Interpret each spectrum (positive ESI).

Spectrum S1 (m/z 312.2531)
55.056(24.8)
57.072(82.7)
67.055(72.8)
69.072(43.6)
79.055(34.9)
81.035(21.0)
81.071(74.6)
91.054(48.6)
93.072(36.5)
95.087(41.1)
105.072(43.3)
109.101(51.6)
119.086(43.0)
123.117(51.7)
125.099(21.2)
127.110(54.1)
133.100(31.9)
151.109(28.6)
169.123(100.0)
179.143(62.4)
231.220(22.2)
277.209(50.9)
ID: Ion formula C18H34NO3+; adduct and structure open. RT = 396 s

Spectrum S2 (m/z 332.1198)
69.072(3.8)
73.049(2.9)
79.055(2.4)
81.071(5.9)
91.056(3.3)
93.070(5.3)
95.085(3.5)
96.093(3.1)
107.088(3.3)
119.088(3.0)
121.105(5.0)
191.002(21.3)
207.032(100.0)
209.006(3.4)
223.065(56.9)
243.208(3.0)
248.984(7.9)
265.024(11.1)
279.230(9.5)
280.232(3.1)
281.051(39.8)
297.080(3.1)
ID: Likely siloxane background ion. RT = 396 s

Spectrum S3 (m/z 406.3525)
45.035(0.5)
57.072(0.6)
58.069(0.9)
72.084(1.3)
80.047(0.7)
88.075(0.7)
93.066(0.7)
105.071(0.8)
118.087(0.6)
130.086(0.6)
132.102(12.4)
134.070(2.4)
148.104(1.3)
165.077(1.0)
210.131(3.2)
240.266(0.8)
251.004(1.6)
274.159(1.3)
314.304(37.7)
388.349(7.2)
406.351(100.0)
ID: Formula candidates: C22H48NO5+ (score 0.53, explains 49%). RT = 396 s

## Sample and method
Source given for the study: unidentified soil organisms
MS platform: TripleTOF 5600
Material: soil
Method: positive mode, TripleTOF 5600
Project: Nitrogen deposition soil samples
Tags: untargeted soil metabolomics
Accession: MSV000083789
